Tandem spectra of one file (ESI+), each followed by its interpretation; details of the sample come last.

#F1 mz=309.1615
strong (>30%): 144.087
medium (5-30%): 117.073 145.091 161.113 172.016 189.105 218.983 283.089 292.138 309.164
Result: Tentative composition C19H21N2O2+. A better scan would help confirm this. Some main peaks are unassigned, so the spectrum may be mixed. Eluted at 3.8 min.

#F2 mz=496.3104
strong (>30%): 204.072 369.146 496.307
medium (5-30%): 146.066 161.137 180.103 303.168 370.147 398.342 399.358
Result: Tentative composition C27H46NO5S+. A better scan would help confirm this. Eluted at 3.8 min.

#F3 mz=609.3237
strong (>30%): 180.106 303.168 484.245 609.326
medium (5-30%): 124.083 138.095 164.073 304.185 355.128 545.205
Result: Tentative composition C33H45N4O7+. A better scan would help confirm this. Confidence 0.74. Eluted at 3.9 min.

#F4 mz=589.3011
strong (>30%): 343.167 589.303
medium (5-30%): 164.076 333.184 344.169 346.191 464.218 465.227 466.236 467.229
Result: Ion C33H41N4O6+, likely [M+H]+ of C33H40N4O6; structure open. Class: Tetrapyrroles and derivatives. Confidence 0.75. Eluted at 4.0 min.
Ranked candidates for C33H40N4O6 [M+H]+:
C=CC1=C(C)C(CC2=NC(=Cc3[nH]c(CC4NC(=O)C(C)=C4CC)c(C)c3CCC(=O)O)C(CCC(=O)O)=C2C)NC1=O (0.43)
C=CC1=C(C)C(=O)NC1CC1=NC(=Cc2[nH]c(CC3NC(=O)C(CC)=C3C)c(C)c2CCC(=O)O)C(CCC(=O)O)=C1C (0.06)
something else (0.51)

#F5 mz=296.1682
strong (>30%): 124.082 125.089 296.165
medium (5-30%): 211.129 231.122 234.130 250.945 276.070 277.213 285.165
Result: Unassigned. Eluted at 3.6 min.

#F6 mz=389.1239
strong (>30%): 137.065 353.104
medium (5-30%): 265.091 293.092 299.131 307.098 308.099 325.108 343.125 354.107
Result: Tentative composition C20H21O8+. A better scan would help confirm this. Confidence 0.77. Eluted at 3.2 min.
Ranked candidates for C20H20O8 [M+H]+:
Naphthgeranine D, CC1(C)OC2=C(C(=O)c3cc(O)cc(O)c3C2=O)C2C=C(CO)C(O)C(O)C21 (0.10)
something else (0.90)

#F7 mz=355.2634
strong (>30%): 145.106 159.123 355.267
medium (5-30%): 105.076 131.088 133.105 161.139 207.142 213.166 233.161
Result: By mass alone: 161.139 C6H17N4O+. Eluted at 4.2 min.

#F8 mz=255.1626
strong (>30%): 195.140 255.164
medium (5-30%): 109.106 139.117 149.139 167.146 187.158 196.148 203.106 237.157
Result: Mass differences fit C2H4O2 to 195.140. Eluted at 4.3 min.

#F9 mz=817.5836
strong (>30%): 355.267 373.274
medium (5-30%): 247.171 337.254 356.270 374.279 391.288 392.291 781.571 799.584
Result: Ion formula C48H81O10+; adduct and structure open. Eluted at 4.2 min.

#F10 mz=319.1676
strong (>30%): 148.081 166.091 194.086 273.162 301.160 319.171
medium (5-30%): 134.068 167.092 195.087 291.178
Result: Tentative composition C17H23N2O4+. A better scan would help confirm this. Some main peaks are unassigned, so the spectrum may be mixed. Eluted at 3.3 min.

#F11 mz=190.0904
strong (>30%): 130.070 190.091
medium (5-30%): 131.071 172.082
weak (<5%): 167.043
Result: Tentative composition C8H16NO2S+. A better scan would help confirm this. Some main peaks are unassigned, so the spectrum may be mixed. Eluted at 3.3 min.

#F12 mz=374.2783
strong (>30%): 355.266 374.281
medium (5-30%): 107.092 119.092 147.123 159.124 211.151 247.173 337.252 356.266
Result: Mass differences fit H2O to 356.266. By mass alone: 147.123 C5H15N4O+. Eluted at 4.1 min.

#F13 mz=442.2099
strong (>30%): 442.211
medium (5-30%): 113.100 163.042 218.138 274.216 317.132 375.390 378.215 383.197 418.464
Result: Tentative composition C25H29N3NaO3+. Another ion of the same compound would help confirm this. Eluted at 4.4 min.

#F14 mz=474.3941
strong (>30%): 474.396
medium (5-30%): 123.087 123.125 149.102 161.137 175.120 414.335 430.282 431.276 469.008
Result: Tentative composition C30H52NO3+. A better scan would help confirm this. Eluted at 4.4 min.

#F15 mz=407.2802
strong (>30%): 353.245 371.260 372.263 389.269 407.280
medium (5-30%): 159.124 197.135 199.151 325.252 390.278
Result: Likely 3-alpha-7-beta-12-keto, CC(CCC(=O)O)C1CCC2C3C(O)CC4CC(O)CCC4(C)C3CC(=O)C12C or a close isomer (C24H38O5, [M+H]+). Class: Steroids and steroid derivatives. Confidence 0.74. Eluted at 4.0 min.
Ranked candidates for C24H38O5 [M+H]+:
3-alpha-7-beta-12-keto, CC(CCC(=O)O)C1CCC2C3C(O)CC4CC(O)CCC4(C)C3CC(=O)C12C (0.24)
CC(CCC(=O)O)C1CCC2C3C(=O)CC4CC(O)CCC4(C)C3C(O)CC12C (0.09)
3alpha,12beta-Dihydroxy-11-oxo-5beta-cholan-24-oic Acid, CC(CCC(=O)O)C1CCC2C3CCC4CC(O)CCC4(C)C3C(=O)C(O)C12C (0.08)
CC(CCC(=O)O)C1CC(=O)C2C3CCC4CC(O)CCC4(C)C3CC(O)C12C (0.03)
something else (0.56)

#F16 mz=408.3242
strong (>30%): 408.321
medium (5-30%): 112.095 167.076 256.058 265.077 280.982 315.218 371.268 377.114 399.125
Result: Tentative composition C23H42N3O3+. A better scan would help confirm this. Eluted at 3.7 min.

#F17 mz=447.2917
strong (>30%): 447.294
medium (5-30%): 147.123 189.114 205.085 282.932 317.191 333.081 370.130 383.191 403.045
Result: Tentative composition C21H44NaO8+. Another ion of the same compound would help confirm this. Eluted at 3.9 min.

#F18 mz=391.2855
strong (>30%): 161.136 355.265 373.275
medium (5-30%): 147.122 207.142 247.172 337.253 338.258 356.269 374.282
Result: Likely cholic acid, CC(CCC(=O)O)C1CCC2C3C(O)CC4CC(O)CCC4(C)C3CC(O)C12C or a close isomer (C24H40O5, [M+H-H2O]+). Class: Steroids and steroid derivatives. Confidence 0.74. Eluted at 4.2 min.
Ranked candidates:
cholic acid, CC(CCC(=O)O)C1CCC2C3C(O)CC4CC(O)CCC4(C)C3CC(O)C12C as [M+H-H2O]+ (0.35)
CC(CCC(=O)O)C1CCC2C3CCC4CC(O)CCC4(C)C34OC4CC12C as [M+H]+ (0.04)
3beta-Hydroxy-11-oxo-5beta-cholan-24-oic Acid, CC(CCC(=O)O)C1CCC2C3CCC4CC(O)CCC4(C)C3C(=O)CC12C as [M+H]+ (0.04)
CC(CCC(=O)O)C1CCC2C3C(O)CC4CC(O)CCC4(C)C3C(O)CC12C as [M+H-H2O]+ (0.04)
3alpha,12alpha,15alpha-Trihydroxy-5beta-cholan-24-oic Acid, CC(CCC(=O)O)C1CC(O)C2C3CCC4CC(O)CCC4(C)C3CC(O)C12C as [M+H-H2O]+ (0.04)
something else (0.49)

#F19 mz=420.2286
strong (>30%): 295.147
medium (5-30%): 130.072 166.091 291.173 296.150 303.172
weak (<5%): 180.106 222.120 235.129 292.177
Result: Tentative composition C25H30N3O3+. Confidence 0.61. Eluted at 4.4 min.

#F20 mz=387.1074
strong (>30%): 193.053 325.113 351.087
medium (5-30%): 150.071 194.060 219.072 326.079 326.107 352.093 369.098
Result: Ion C20H19O8+, likely [M+H]+ of C20H18O8; structure open. Some main peaks are unassigned, so the spectrum may be mixed. Eluted at 3.5 min.

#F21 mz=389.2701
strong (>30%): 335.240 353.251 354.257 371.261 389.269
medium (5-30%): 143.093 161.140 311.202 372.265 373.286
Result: Ion formula C24H37O4+; adduct and structure open. Eluted at 4.2 min.

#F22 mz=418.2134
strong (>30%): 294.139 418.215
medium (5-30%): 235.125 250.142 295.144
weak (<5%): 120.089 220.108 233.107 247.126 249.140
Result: Tentative composition C25H28N3O3+. A better scan would help confirm this. Confidence 0.81. Eluted at 3.4 min.
Ranked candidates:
Milveterol, O=CNc1cc(C(O)CNCCc2ccc(NCC(O)c3ccccc3)cc2)ccc1O as [M+H-H2O]+ (0.09)
CCc1cc(C(=O)OOCc2ccccc2)c(C)nc1-c1ccc2c(ccn2C)c1 as [M+NH4]+ (0.03)
something else (0.88)

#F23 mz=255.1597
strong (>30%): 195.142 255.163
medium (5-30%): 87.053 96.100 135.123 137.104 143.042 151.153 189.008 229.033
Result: Ion formula C14H23O4+; adduct and structure open. A better scan would help confirm this. Some main peaks are unassigned, so the spectrum may be mixed. Eluted at 4.3 min.

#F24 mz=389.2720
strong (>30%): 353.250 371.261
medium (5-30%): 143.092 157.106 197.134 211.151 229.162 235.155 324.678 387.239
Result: Ion formula C24H37O4+; adduct and structure open. Class: Steroids and steroid derivatives. A better scan would help confirm this. Confidence 0.96. Eluted at 3.6 min.
Ranked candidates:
3,12-Diketocholanic acid, CC(CCC(=O)O)C1CCC2C3CCC4CC(=O)CCC4(C)C3CC(=O)C12C as [M+H]+ (0.22)
7-Ketodeoxycholic acid, CC(CCC(=O)O)C1CCC2C3C(=O)CC4CC(O)CCC4(C)C3CC(O)C12C as [M+H-H2O]+ (0.03)
CC(CCC(=O)O)C1CCC2C3C(O)C(O)C4CC(O)CCC4(C)C3CC(O)C12C as [M+H-2H2O]+ (0.03)
something else (0.72)

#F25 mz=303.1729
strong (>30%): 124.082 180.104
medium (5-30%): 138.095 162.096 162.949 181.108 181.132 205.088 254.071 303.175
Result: Ion formula C17H23N2O3+; adduct and structure open. A better scan would help confirm this. Some main peaks are unassigned, so the spectrum may be mixed. Eluted at 3.2 min.

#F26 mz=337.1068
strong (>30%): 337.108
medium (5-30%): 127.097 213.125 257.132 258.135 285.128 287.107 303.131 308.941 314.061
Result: Tentative composition C18H18NaO5+. Another ion of the same compound would help confirm this. Eluted at 3.3 min.

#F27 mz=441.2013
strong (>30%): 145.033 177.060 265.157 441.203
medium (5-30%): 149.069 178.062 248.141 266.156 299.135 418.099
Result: Ion formula C24H29N2O6+; adduct and structure open. Some main peaks are unassigned, so the spectrum may be mixed. Eluted at 3.5 min.

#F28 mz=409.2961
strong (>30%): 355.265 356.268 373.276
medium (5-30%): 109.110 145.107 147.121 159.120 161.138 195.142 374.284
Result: Ion C24H41O5+, likely [M+H]+ of C24H40O5; structure open. Class: Steroids and steroid derivatives. Confidence 0.85. Eluted at 4.4 min.
Ranked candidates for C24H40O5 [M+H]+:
Muricholic acid, CC(CCC(=O)O)C1CCC2C3C(O)C(O)C4CC(O)CCC4(C)C3CCC12C (0.10)
1,3,12-Trihydroxycholan-24-oic acid, CC(CCC(=O)O)C1CCC2C3CCC4CC(O)CC(O)C4(C)C3CC(O)C12C (0.05)
something else (0.85)

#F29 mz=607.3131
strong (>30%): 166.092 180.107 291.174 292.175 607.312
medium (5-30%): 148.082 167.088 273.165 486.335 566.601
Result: Tentative composition C33H43N4O7+. Class: Tetrapyrroles and derivatives. A better scan would help confirm this. Confidence 0.87. Eluted at 4.1 min.

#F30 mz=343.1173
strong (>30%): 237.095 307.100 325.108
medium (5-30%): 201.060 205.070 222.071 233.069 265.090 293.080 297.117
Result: Ion C19H19O6+, likely [M+H]+ of C19H18O6; structure open. Some main peaks are unassigned, so the spectrum may be mixed. Eluted at 4.0 min.

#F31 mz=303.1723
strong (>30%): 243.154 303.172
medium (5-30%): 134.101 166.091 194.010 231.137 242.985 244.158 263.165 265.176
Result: Ion formula C17H23N2O3+; adduct and structure open. A better scan would help confirm this. Eluted at 4.1 min.

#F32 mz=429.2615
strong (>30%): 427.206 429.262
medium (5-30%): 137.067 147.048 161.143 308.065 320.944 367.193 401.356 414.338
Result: Ion formula C24H38NaO5+; adduct and structure open. Another ion of the same compound would help confirm this. Some main peaks are unassigned, so the spectrum may be mixed. Eluted at 4.0 min.

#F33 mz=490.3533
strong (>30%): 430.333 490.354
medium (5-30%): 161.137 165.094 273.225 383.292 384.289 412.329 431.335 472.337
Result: Tentative composition C29H48NO5+. Eluted at 4.1 min.

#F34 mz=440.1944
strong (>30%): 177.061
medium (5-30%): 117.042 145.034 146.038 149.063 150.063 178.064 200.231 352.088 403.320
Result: Tentative composition C21H30NO9+. A better scan would help confirm this. Eluted at 4.1 min.

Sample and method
Sample origin: Homo sapiens
Acquired on: impact
Study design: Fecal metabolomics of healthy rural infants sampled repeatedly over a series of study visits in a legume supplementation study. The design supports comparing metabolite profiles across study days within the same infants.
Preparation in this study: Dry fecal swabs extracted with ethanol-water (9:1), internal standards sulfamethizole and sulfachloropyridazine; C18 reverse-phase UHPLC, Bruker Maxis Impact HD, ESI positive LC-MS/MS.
Run details: material: feces; time: day 6; method: C18 reverse phase, ESI positive, Maxis Impact HD; extract: ethanol-water (9:1); clinical group: healthy
Dataset: Malawi Legume Study
Repository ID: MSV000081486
